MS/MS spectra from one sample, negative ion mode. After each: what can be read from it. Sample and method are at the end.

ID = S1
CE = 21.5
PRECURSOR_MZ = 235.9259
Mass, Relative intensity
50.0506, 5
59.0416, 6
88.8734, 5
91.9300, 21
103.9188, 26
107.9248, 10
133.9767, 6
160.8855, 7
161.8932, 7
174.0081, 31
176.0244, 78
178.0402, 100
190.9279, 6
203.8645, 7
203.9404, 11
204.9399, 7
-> Likely inorganic or metal-containing ion. Estimated probability 0.80. The spectrum may be mixed. RT = 1463 s

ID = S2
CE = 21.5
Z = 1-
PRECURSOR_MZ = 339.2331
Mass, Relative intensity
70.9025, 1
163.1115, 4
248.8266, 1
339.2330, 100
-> Best ion formula, uncertain: C23H31O2-. RT = 1464 s

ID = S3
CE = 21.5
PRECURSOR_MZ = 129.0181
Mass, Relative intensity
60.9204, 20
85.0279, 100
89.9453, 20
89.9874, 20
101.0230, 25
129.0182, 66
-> Likely inorganic or metal-containing ion. A better scan would help confirm this. Estimated probability 0.78. The spectrum may be mixed. RT = 1465 s

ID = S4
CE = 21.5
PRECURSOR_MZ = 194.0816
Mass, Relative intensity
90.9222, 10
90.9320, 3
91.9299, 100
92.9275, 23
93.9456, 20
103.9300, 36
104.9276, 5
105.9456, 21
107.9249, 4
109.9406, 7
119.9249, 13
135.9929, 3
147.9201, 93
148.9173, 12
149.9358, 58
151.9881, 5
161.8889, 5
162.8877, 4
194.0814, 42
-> Likely inorganic or metal-containing ion. Estimated probability 0.80. The spectrum may be mixed. RT = 1465 s

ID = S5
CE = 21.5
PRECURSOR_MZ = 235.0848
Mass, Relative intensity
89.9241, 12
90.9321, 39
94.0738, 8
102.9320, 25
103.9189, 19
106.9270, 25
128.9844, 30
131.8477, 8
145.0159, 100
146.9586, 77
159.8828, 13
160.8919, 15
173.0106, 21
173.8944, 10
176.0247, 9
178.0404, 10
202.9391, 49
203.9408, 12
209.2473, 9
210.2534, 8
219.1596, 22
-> Likely inorganic or metal-containing ion. A better scan would help confirm this. Estimated probability 0.78. RT = 1466 s

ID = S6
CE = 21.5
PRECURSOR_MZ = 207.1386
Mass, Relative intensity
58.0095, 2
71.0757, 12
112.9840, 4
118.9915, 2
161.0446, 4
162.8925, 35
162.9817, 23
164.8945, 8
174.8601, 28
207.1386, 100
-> Likely inorganic or metal-containing ion. Estimated probability 0.80. The spectrum may be mixed. RT = 1467 s

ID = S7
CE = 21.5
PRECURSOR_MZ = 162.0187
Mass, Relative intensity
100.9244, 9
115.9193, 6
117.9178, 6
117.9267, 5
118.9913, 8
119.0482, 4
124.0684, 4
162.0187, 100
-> Likely inorganic or metal-containing ion. Estimated probability 0.80. RT = 1467 s

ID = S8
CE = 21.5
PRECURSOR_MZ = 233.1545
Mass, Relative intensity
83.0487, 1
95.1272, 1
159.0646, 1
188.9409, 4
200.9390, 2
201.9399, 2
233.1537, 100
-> Likely inorganic or metal-containing ion. A better scan would help confirm this. Estimated probability 0.78. RT = 1469 s

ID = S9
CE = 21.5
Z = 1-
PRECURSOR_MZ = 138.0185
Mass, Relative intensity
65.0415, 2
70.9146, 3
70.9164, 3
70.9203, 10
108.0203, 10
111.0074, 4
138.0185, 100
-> Likely inorganic or metal-containing ion. A better scan would help confirm this. Estimated probability 0.78. RT = 1469 s

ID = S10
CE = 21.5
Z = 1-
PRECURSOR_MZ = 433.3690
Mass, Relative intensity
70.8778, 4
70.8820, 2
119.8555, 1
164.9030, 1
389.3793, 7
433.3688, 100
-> Ion C28H49O3-, likely [M-H]- of C28H50O3; structure open. RT = 1470 s

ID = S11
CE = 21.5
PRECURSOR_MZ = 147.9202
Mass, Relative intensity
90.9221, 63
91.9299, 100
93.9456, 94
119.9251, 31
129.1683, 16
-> Likely inorganic or metal-containing ion. Estimated probability 0.80. RT = 1471 s

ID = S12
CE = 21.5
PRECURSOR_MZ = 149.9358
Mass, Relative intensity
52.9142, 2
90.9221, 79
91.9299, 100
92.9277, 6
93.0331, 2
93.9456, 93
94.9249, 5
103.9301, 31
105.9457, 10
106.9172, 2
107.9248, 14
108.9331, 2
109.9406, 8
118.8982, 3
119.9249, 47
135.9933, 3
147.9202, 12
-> Likely inorganic or metal-containing ion. Estimated probability 0.80. RT = 1472 s

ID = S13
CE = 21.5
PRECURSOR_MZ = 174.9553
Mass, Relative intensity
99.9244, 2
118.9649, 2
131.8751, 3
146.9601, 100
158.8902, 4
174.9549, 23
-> Likely inorganic or metal-containing ion. Estimated probability 0.80. RT = 1473 s

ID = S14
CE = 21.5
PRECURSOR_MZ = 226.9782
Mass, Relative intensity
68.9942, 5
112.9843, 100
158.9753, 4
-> Likely inorganic or metal-containing ion. A better scan would help confirm this. Estimated probability 0.78. RT = 1473 s

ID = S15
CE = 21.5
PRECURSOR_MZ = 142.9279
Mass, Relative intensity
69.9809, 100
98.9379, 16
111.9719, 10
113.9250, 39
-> Likely inorganic or metal-containing ion. Estimated probability 0.65. The spectrum may be mixed. RT = 1473 s

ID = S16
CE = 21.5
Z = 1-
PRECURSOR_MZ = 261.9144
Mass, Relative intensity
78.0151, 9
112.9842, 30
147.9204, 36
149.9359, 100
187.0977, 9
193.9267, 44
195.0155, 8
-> Likely inorganic or metal-containing ion. Estimated probability 0.80. RT = 1473 s

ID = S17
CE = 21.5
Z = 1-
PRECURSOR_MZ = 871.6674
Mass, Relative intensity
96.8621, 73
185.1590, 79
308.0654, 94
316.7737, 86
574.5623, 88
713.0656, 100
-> Best ion formula, uncertain: C53H91O9-. A better scan would help confirm this. Much of the strong signal is not assigned to this ion. RT = 1473 s

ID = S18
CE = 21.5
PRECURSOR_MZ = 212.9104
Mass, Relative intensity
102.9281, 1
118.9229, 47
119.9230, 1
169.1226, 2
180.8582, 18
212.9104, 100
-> Likely inorganic or metal-containing ion. Estimated probability 0.80. RT = 1474 s

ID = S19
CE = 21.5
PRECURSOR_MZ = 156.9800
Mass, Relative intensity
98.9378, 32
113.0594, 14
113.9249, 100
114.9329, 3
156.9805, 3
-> Likely inorganic or metal-containing ion. Estimated probability 0.80. RT = 1474 s

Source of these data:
Source: Solanum lycopersicum
Acquired on: Thermo Q Exactive Plus Orbitrap
Preparation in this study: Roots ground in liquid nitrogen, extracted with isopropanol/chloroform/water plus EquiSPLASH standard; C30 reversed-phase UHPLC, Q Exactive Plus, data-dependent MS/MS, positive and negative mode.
Sample metadata: extract: isopropanol/chloroform/methanol lipid extraction; strain: Moneymaker; treatment: hypoxia (48 h waterlogging); method: C30 reversed phase, negative mode; material: roots
Title: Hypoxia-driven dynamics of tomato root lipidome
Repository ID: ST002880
